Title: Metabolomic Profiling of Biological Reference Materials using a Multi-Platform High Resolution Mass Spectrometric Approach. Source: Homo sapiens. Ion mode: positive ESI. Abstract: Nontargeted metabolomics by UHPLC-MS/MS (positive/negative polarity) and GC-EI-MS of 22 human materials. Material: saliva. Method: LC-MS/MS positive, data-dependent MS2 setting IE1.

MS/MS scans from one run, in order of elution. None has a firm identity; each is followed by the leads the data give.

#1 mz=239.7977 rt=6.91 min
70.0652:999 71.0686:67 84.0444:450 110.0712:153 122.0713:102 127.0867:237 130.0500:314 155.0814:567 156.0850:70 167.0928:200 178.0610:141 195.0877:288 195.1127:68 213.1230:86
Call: Not annotated.

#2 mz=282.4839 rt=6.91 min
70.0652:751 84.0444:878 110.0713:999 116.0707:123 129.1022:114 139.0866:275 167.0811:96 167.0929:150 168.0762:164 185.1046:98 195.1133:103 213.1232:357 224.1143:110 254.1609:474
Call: By mass alone: 70.0652 C4H8N+.

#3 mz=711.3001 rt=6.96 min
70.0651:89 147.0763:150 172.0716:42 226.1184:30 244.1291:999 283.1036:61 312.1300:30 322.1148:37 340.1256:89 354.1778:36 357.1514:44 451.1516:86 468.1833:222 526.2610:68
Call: By mass alone: 147.0763 C5H11N2O3+, 70.0651 C4H8N+.

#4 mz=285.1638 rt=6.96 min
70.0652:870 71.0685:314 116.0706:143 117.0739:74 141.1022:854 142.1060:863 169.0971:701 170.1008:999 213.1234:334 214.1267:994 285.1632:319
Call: Tentative composition C13H22N3O4+. The selected precursor is its M+1 isotope peak.

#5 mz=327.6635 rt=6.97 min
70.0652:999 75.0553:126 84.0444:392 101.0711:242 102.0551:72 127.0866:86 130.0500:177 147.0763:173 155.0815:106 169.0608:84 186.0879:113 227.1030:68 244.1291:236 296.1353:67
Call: By mass alone: 127.0866 C6H11N2O+, 102.0551 C4H8NO2+, 101.0711 C4H9N2O+, 84.0444 C4H6NO+, 75.0553 C2H7N2O+, 70.0652 C4H8N+.

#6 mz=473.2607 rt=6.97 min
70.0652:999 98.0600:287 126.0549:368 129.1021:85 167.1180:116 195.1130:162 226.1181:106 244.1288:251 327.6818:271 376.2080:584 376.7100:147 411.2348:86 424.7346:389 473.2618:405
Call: By mass alone: 167.1180 C9H15N2O+, 129.1021 C6H13N2O+, 126.0549 C6H8NO2+, 98.0600 C5H8NO+, 70.0652 C4H8N+.

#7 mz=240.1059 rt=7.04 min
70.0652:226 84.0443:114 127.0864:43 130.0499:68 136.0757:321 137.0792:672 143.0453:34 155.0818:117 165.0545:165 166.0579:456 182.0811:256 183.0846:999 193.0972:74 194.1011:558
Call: Ion formula C11H15N2O4+; adduct and structure open. The selected precursor is its M+1 isotope peak.

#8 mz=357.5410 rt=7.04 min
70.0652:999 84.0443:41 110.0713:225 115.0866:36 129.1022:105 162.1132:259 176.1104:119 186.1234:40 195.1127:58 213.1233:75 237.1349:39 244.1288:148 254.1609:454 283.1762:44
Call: By mass alone: 129.1022 C6H13N2O+, 110.0713 C5H8N3+, 70.0652 C4H8N+.

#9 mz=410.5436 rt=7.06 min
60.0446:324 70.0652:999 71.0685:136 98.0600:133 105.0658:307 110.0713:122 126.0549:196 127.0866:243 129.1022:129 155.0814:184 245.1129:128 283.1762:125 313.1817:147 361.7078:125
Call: By mass alone: 155.0814 C7H11N2O2+, 129.1022 C6H13N2O+, 127.0866 C6H11N2O+, 126.0549 C6H8NO2+, 110.0713 C5H8N3+, 105.0658 C3H9N2O2+, 98.0600 C5H8NO+, 70.0652 C4H8N+, 60.0446 C2H6NO+.

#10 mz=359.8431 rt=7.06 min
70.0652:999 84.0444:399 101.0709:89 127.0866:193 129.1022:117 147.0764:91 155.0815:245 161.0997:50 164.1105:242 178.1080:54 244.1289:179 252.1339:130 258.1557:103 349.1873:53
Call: By mass alone: 155.0815 C7H11N2O2+, 147.0764 C5H11N2O3+, 129.1022 C6H13N2O+, 127.0866 C6H11N2O+, 101.0709 C4H9N2O+, 84.0444 C4H6NO+, 70.0652 C4H8N+.

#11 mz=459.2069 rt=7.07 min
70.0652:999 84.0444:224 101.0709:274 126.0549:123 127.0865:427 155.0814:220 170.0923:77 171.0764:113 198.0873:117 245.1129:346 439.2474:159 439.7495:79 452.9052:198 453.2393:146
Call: By mass alone: 171.0764 C7H11N2O3+, 170.0923 C7H12N3O2+, 155.0814 C7H11N2O2+, 127.0865 C6H11N2O+, 126.0549 C6H8NO2+, 101.0709 C4H9N2O+, 84.0444 C4H6NO+, 70.0652 C4H8N+.

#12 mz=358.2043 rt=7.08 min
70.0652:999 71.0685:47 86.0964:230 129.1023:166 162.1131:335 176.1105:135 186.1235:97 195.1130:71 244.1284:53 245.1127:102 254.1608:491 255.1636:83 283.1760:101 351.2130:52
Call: By mass alone: 129.1023 C6H13N2O+, 86.0964 C5H12N+, 70.0652 C4H8N+.

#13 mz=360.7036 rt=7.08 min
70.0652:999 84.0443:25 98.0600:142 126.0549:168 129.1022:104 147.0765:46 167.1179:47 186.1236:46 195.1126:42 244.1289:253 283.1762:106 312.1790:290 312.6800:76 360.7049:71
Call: By mass alone: 129.1022 C6H13N2O+, 126.0549 C6H8NO2+, 98.0600 C5H8NO+, 70.0652 C4H8N+.

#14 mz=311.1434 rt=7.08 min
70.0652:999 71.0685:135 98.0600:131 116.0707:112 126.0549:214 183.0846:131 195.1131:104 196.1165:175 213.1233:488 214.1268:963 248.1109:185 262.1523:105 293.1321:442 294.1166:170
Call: Neutral losses: NH3 to 294.1166, H2O to 293.1321. By mass alone: 126.0549 C6H8NO2+, 116.0707 C5H10NO2+, 98.0600 C5H8NO+, 70.0652 C4H8N+.

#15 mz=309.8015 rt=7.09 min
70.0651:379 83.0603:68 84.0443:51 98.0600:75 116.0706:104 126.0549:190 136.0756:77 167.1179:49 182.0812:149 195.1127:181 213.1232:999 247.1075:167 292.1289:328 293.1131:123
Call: By mass alone: 98.0600 C5H8NO+, 84.0443 C4H6NO+, 83.0603 C4H7N2+, 70.0651 C4H8N+.

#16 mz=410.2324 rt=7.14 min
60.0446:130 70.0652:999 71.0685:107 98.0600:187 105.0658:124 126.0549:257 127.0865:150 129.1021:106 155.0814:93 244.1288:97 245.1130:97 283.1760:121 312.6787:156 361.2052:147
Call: Tentative composition C25H32NO4+. (p = 0.53).
Annotated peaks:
60.0446 C2H6NO+
70.0652 C4H8N+
98.0600 C5H8NO+
126.0549 C6H8NO2+

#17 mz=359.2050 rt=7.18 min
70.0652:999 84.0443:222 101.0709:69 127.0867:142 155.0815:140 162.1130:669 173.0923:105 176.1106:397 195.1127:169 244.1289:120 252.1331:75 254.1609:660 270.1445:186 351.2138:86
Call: By mass alone: 173.0923 C7H13N2O3+, 162.1130 C7H16NO3+, 155.0815 C7H11N2O2+, 127.0867 C6H11N2O+, 101.0709 C4H9N2O+, 84.0443 C4H6NO+, 70.0652 C4H8N+.

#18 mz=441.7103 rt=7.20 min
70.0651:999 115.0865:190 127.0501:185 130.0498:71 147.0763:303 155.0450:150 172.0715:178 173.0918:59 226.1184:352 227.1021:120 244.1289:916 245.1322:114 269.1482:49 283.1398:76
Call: By mass alone: 173.0918 C7H13N2O3+, 172.0715 C6H10N3O3+, 155.0450 C6H7N2O3+, 147.0763 C5H11N2O3+, 130.0498 C5H8NO3+, 127.0501 C5H7N2O2+, 115.0865 C5H11N2O+, 70.0651 C4H8N+.

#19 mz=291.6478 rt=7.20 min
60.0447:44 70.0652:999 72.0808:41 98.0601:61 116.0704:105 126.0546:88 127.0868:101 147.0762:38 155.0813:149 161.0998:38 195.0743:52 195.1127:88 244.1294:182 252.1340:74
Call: By mass alone: 70.0652 C4H8N+.

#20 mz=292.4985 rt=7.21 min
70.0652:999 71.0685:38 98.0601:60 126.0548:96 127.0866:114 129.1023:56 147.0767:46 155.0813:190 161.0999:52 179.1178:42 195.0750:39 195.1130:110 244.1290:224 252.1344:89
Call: By mass alone: 70.0652 C4H8N+.

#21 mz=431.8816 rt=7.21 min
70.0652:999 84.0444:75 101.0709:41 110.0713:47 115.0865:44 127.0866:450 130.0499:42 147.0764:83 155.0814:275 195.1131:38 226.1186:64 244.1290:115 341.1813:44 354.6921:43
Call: By mass alone: 155.0814 C7H11N2O2+, 147.0764 C5H11N2O3+, 127.0866 C6H11N2O+, 84.0444 C4H6NO+, 70.0652 C4H8N+.

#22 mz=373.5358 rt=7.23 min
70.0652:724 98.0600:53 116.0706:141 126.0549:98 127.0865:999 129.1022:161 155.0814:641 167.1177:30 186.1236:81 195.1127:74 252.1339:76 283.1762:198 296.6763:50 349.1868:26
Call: By mass alone: 155.0814 C7H11N2O2+, 129.1022 C6H13N2O+, 127.0865 C6H11N2O+, 126.0549 C6H8NO2+, 116.0706 C5H10NO2+, 98.0600 C5H8NO+, 70.0652 C4H8N+.

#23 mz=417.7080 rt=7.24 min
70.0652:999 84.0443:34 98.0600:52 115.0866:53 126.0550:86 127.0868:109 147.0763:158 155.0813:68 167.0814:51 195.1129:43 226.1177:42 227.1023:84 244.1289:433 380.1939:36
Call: By mass alone: 167.0814 C8H11N2O2+, 155.0813 C7H11N2O2+, 147.0763 C5H11N2O3+, 127.0868 C6H11N2O+, 126.0550 C6H8NO2+, 115.0866 C5H11N2O+, 98.0600 C5H8NO+, 70.0652 C4H8N+.

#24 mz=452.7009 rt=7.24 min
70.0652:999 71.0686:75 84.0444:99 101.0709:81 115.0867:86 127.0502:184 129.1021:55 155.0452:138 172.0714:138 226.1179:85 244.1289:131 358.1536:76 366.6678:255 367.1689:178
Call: By mass alone: 172.0714 C6H10N3O3+, 155.0452 C6H7N2O3+, 129.1021 C6H13N2O+, 127.0502 C5H7N2O2+, 115.0867 C5H11N2O+, 101.0709 C4H9N2O+, 84.0444 C4H6NO+, 70.0652 C4H8N+.

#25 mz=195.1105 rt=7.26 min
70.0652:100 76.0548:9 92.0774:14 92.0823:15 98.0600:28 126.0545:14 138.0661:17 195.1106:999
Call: C8H16N2NaO2+; most likely C8H16N2O2 as [M+Na]+. No structure assigned. Another ion of the same compound would help confirm this. (p = 0.77).
Annotated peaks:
70.0652 C4H8N+
98.0600 C5H8NO+ loss of C3H8NNaO
126.0545 C6H8NO2+ loss of C2H8NNa
195.1106 C8H16N2NaO2+ (precursor)

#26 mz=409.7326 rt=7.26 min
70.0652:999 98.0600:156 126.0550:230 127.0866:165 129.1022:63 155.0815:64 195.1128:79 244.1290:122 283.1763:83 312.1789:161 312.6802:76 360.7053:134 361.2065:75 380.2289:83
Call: By mass alone: 155.0815 C7H11N2O2+, 129.1022 C6H13N2O+, 127.0866 C6H11N2O+, 126.0550 C6H8NO2+, 98.0600 C5H8NO+, 70.0652 C4H8N+.

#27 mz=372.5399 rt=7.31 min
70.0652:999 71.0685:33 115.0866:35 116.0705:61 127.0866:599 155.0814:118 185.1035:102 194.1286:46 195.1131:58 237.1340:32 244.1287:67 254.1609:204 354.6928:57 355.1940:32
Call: By mass alone: 155.0814 C7H11N2O2+, 127.0866 C6H11N2O+, 116.0705 C5H10NO2+, 70.0652 C4H8N+.

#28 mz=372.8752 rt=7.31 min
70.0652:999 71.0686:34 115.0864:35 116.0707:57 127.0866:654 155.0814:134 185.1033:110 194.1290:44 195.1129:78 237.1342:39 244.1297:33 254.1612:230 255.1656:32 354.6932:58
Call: By mass alone: 155.0814 C7H11N2O2+, 127.0866 C6H11N2O+, 116.0707 C5H10NO2+, 70.0652 C4H8N+.

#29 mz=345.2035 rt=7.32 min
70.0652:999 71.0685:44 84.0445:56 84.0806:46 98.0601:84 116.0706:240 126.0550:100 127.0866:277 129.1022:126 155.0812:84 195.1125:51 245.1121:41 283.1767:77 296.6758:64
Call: By mass alone: 155.0812 C7H11N2O2+, 129.1022 C6H13N2O+, 127.0866 C6H11N2O+, 126.0550 C6H8NO2+, 116.0706 C5H10NO2+, 98.0601 C5H8NO+, 84.0445 C4H6NO+, 70.0652 C4H8N+.
